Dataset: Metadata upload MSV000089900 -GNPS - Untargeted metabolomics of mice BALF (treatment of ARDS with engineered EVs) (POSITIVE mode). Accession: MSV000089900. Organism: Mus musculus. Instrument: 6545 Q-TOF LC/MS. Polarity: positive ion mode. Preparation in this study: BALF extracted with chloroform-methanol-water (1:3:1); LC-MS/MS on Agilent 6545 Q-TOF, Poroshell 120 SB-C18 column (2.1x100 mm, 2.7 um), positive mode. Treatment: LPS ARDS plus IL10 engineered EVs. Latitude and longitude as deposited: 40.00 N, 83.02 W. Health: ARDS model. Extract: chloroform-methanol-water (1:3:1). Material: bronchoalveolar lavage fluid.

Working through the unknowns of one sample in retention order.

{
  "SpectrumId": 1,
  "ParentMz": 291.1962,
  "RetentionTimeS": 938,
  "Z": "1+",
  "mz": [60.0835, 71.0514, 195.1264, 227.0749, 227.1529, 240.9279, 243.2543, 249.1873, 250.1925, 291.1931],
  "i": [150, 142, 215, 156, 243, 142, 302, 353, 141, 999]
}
No formula scored well. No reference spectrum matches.

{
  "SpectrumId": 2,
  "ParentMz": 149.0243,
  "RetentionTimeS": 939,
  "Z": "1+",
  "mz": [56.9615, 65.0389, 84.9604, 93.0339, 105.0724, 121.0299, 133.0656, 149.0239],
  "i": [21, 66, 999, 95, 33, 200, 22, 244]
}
Ion formula probably C8H5O3+. Some main peaks are unassigned, so the spectrum may be mixed.

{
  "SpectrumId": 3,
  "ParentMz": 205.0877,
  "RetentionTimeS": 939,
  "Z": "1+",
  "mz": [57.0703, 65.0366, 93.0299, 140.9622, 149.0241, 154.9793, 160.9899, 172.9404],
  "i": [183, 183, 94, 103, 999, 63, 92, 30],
  "ion": ["C4H9+", "", "", "", "C8H5O3+ (C4H8 lost)", "", "", ""]
}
Composition C12H13O3+; not identified further. Likely class: Benzene and substituted derivatives. Confidence 0.99.
Ranked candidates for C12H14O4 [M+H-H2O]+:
- 0.30 Monobutyl phthalate, CCCCOC(=O)c1ccccc1C(=O)O
- 0.70 none of these

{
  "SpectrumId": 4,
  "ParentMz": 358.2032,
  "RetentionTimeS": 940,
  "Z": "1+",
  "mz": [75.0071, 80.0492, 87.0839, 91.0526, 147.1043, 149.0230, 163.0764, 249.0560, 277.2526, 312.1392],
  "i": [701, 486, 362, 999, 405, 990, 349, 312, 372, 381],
  "ion": ["C2H3O3+", "C5H6N+", "", "", "", "C8H5O3+", "C10H11O2+", "", "", ""]
}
Ion formula probably C21H28NO4+. Confidence 0.55.

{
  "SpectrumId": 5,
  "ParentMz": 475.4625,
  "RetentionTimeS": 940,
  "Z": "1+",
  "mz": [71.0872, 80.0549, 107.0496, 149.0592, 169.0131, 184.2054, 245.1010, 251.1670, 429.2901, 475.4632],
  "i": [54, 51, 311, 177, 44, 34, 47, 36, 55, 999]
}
No formula scored well. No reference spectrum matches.

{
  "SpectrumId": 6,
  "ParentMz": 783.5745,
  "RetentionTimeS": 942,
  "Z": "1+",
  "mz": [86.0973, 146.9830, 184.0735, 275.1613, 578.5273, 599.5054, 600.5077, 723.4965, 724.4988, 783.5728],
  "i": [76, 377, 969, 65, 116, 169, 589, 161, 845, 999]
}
Mass differences fit C3H9N to 724.4988. No formula scored well. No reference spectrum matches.

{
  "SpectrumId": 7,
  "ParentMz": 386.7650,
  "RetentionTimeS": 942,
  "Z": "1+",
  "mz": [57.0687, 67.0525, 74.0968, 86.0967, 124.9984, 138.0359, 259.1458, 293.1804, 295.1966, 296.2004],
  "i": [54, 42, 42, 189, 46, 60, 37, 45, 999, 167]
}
No formula scored well. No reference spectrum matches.

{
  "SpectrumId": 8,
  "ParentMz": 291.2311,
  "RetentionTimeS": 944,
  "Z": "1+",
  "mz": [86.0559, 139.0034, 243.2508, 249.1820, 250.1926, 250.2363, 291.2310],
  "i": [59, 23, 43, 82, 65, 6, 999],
  "ion": ["", "", "", "C14H26NaO2+ (C3H6 lost)", "", "", "C17H32NaO2+ precursor"]
}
Ion C17H32NaO2+, likely [M+Na]+ of C17H32O2; structure open. Another ion of the same compound would help confirm this. Confidence 0.77.

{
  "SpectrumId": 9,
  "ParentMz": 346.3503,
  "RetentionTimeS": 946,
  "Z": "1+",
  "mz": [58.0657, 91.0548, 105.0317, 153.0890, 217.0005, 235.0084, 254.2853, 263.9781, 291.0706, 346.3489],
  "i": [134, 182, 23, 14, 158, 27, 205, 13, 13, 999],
  "ion": ["C3H8N+", "C7H7+", "", "", "", "", "C17H36N+ (C7H8 lost)", "", "", "C24H44N+ precursor"]
}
Tentatively benzyl-dimethyl-pentadecylazanium, CCCCCCCCCCCCCCC[N+](C)(C)Cc1ccccc1 or a related isomer (C24H44N, [M]+). Likely class: Benzene and substituted derivatives. Confidence 0.68.
Ranked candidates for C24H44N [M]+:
- 0.68 benzyl-dimethyl-pentadecylazanium, CCCCCCCCCCCCCCC[N+](C)(C)Cc1ccccc1
- 0.05 benzyl-methyl-dioctylazanium, CCCCCCCC[N+](C)(CCCCCCCC)Cc1ccccc1
- 0.27 none of these

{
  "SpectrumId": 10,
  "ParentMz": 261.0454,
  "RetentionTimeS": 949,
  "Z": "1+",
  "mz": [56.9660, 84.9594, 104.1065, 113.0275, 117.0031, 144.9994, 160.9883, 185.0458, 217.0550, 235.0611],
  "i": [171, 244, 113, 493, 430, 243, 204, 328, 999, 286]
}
Probably not a sample metabolite as such: calcium adduct ion, CaC12H13O4+. Confidence 0.82.

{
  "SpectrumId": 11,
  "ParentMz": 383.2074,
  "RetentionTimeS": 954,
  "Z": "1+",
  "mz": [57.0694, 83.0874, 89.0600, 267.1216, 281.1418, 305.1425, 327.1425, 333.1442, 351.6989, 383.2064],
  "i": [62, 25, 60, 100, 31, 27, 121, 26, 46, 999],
  "ion": ["C4H9+", "", "C4H9O2+", "C12H20NaO5+", "C15H21O5+", "", "C14H24NaO7+ (C4H8 lost)", "", "", "C18H32NaO7+ precursor"]
}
[M+Na]+ of C18H32O7; best candidate, uncertain: Tributyl citrate, CCCCOC(=O)CC(O)(CC(=O)OCCCC)C(=O)OCCCC. Confidence 0.56.
Ranked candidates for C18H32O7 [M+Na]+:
- 0.56 Tributyl citrate, CCCCOC(=O)CC(O)(CC(=O)OCCCC)C(=O)OCCCC
- 0.04 tris(2-methylpropyl) 2-hydroxypropane-1,2,3-tricarboxylate, CC(C)COC(=O)CC(O)(CC(=O)OCC(C)C)C(=O)OCC(C)C
- 0.40 none of these

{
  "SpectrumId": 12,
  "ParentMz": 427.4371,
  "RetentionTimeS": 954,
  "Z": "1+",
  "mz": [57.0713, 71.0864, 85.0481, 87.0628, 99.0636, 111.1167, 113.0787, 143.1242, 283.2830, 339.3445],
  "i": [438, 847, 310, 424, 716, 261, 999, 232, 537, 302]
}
No formula scored well. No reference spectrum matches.

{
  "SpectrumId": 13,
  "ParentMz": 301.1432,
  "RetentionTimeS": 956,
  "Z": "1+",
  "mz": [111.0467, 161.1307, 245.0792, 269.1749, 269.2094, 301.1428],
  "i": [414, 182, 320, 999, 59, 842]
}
Ion formula probably C16H22NaO4+. Some main peaks are unassigned, so the spectrum may be mixed.

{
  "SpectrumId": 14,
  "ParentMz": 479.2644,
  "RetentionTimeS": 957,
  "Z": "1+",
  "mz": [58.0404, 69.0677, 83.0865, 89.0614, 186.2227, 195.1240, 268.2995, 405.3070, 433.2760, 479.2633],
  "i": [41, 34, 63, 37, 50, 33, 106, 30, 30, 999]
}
No formula scored well. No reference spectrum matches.

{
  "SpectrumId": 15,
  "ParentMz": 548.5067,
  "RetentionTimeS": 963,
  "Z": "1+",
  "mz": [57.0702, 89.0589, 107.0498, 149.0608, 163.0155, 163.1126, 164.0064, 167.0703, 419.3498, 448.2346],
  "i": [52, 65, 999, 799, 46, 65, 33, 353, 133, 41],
  "ion": ["C4H9+", "", "C7H7O+", "C9H9O2+", "", "C11H15O+", "", "C9H11O3+", "", ""]
}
Likely Irganox 1076, CCCCCCCCCCCCCCCCCCOC(=O)CCc1cc(C(C)(C)C)c(O)c(C(C)(C)C)c1 or a close isomer (C35H62O3, [M+NH4]+). Likely class: Fatty Acyls. Confidence 0.80.
Ranked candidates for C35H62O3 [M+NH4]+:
- 0.80 Irganox 1076, CCCCCCCCCCCCCCCCCCOC(=O)CCc1cc(C(C)(C)C)c(O)c(C(C)(C)C)c1
- 0.20 none of these

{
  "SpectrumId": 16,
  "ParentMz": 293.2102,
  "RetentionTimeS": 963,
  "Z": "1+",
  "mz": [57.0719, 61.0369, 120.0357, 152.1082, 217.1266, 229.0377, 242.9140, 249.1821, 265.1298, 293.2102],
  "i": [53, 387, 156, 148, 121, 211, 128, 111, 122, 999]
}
Composition C16H30NaO3+; not identified further. Another ion of the same compound would help confirm this.

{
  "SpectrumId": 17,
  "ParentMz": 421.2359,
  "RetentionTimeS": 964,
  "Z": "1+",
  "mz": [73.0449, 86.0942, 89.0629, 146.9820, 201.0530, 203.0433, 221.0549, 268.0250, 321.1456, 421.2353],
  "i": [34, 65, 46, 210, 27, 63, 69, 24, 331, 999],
  "ion": ["", "", "", "C2H5NaO4P+", "", "", "C6H15NaO5P+", "", "C12H27NaO6P+", "C18H39NaO7P+ precursor"]
}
[M+Na]+ of C18H39O7P; best candidate, uncertain: Tri(butoxyethyl)phosphate, CCCCOCCOP(=O)(OCCOCCCC)OCCOCCCC. Likely class: Organic phosphoric acids and derivatives. Confidence 0.56.
Ranked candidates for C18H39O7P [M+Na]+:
- 0.63 Tri(butoxyethyl)phosphate, CCCCOCCOP(=O)(OCCOCCCC)OCCOCCCC
- 0.37 none of these

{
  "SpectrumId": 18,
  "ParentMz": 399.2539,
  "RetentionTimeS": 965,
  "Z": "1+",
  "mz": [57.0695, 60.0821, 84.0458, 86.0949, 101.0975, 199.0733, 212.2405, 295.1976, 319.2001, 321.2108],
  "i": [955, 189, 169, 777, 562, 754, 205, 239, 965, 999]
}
No formula scored well. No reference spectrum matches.

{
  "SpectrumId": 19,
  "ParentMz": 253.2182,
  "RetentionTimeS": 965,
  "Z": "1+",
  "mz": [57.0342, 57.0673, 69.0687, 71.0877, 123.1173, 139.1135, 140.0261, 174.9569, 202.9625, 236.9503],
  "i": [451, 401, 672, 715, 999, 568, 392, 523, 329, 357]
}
Ion formula probably C16H29O2+. Some main peaks are unassigned, so the spectrum may be mixed.

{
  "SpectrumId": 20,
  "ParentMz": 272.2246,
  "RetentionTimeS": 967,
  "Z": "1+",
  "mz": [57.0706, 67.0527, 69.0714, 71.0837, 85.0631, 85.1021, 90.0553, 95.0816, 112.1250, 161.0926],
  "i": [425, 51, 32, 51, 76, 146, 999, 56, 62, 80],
  "ion": ["C4H9+", "", "", "", "", "C6H13+", "C3H8NO2+", "", "", ""]
}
Ion C15H30NO3+, likely [M+H]+ of C15H29NO3; structure open. Likely class: Carboxylic acids and derivatives. Confidence 0.93.
Ranked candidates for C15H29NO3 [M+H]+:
- 0.30 2-(dodecanoylamino)propanoic acid, CCCCCCCCCCCC(=O)NC(C)C(=O)O
- 0.13 N-Dodecanoyl-N-methylglycine, CCCCCCCCCCCC(=O)N(C)CC(=O)O
- 0.57 none of these

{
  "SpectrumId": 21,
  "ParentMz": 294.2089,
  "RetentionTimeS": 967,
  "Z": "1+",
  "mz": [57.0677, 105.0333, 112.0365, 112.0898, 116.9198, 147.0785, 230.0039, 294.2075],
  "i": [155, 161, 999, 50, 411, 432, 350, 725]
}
Ion formula probably C17H28NO3+. This scan alone may not settle the call. Some main peaks are unassigned, so the spectrum may be mixed.

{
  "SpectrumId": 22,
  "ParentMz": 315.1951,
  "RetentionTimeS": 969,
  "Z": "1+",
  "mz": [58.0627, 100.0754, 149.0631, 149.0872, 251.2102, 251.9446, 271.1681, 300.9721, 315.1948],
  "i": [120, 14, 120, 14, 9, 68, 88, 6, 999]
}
Ion formula probably C20H27O3+. This scan alone may not settle the call.

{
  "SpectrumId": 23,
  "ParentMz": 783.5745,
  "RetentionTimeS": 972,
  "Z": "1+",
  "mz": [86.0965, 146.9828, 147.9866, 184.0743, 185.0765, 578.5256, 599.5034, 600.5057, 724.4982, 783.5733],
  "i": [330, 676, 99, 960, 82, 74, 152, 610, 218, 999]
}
Ion formula probably C42H82NNaO8P+. Likely class: Glycerophospholipids. The selected precursor is its M+1 isotope peak. Confidence 0.78.

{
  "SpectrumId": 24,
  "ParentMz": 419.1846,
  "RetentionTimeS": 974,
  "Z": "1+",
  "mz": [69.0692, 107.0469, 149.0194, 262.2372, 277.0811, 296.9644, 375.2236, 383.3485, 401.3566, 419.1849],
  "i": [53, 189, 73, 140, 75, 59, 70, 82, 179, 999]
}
Composition C24H28NaO5+; not identified further. Another ion of the same compound would help confirm this.

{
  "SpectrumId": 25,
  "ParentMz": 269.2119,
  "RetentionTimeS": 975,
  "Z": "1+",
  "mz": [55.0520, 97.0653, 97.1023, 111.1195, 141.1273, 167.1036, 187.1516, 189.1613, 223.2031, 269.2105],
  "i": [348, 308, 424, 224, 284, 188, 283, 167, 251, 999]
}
Ion formula probably C16H29O3+. This scan alone may not settle the call.

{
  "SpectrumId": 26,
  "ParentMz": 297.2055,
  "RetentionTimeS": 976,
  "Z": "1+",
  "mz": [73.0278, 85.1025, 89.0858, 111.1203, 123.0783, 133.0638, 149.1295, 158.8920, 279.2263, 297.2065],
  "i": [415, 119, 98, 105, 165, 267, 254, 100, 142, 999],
  "ion": ["C3H5O2+", "C6H13+", "", "", "C6H12NaO+", "", "", "", "", "C15H30NaO4+ precursor"]
}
Likely the lipid MG 12:0 (C15H30O4, [M+Na]+). Another ion of the same compound would help confirm this. Confidence 0.86.

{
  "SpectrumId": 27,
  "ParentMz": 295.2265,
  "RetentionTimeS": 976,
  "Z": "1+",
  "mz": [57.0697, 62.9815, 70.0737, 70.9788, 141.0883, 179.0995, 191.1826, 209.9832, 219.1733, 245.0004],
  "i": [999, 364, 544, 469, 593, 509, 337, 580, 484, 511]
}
Ion formula probably C16H32NaO3+. Another ion of the same compound would help confirm this.

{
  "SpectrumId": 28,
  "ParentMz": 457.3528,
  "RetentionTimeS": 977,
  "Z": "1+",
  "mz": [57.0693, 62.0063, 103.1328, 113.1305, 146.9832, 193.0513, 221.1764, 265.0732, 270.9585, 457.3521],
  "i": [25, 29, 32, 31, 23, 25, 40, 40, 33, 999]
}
Composition C24H50NaO6+; not identified further. Another ion of the same compound would help confirm this.

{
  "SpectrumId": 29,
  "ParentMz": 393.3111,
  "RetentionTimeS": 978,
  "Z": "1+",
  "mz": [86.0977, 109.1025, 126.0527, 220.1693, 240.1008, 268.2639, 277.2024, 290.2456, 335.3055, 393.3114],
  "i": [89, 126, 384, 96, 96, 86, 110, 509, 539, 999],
  "ion": ["C5H12N+", "C8H13+", "C4H9NNaO2+", "C12H23NNaO+", "", "C17H34NO+", "", "C17H33NNaO+", "", "C21H42N2NaO3+ precursor"]
}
Likely Myristamidopropyl betaine, CCCCCCCCCCCCCC(=O)NCCC[N+](C)(C)CC(=O)[O-] or a close isomer (C21H42N2O3, [M+Na]+). Confidence 0.82.
Ranked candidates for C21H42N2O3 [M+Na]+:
- 0.82 Myristamidopropyl betaine, CCCCCCCCCCCCCC(=O)NCCC[N+](C)(C)CC(=O)[O-]
- 0.18 none of these

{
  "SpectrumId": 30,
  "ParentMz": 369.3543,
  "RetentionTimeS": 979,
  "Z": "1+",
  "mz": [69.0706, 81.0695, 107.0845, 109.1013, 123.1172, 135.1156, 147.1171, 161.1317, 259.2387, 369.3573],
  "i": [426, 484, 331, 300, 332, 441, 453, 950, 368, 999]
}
Ranked ion formulas (unconfirmed): C27H45+ (score 0.59, explains 55%). Assuming C27H45+: main product ions: 161.1317 C12H17+, 147.1171 C11H15+, 123.1172 C9H15+, 109.1013 C8H13+, 107.0845 C8H11+, 81.0695 C6H9+, 69.0706 C5H9+. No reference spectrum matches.

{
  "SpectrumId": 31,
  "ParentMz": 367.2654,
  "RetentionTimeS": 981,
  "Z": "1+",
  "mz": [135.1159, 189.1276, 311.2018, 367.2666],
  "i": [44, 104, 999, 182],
  "ion": ["", "C13H17O+", "C21H27O2+ (C4H8 lost)", "C25H35O2+ precursor"]
}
Ion formula probably C25H35O2+. Confidence 0.79.

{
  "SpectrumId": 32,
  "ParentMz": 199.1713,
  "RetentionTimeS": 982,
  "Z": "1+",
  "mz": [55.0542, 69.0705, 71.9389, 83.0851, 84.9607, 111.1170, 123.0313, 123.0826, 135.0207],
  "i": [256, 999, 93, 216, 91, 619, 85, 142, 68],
  "ion": ["C4H7+", "C5H9+", "", "C6H11+", "", "C8H15+ (C4H8O2 lost)", "", "", ""]
}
Ion C12H23O2+, likely [M+H]+ of C12H22O2; structure open. Confidence 0.85.

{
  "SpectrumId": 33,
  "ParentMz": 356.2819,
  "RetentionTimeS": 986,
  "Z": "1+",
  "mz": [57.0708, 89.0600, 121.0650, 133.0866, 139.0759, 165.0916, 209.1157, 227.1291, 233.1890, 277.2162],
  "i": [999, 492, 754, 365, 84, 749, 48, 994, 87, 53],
  "ion": ["C4H9+ from *C(C)(C)C", "", "C8H9O+", "", "C8H11O2+", "C10H13O2+", "", "C12H19O4+ from *c1ccc(OCCOCCOCCO)cc1", "", "C18H29O2+ from *CCOCCOc1ccc(C(C)(C)CC(C)(C)C)cc1"]
}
[M+NH4]+ of C20H34O4, probably CC(C)(C)CC(C)(C)c1ccc(OCCOCCOCCO)cc1. Likely class: Benzene and substituted derivatives. Confidence 0.72.
Ranked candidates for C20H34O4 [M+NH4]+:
- 0.72 CC(C)(C)CC(C)(C)c1ccc(OCCOCCOCCO)cc1
- 0.28 none of these

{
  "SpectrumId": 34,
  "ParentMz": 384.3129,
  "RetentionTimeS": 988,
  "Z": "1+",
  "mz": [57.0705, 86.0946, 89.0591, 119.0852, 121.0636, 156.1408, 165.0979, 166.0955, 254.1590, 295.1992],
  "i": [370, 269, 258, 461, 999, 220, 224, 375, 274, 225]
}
Ion formula probably C22H42NO4+.
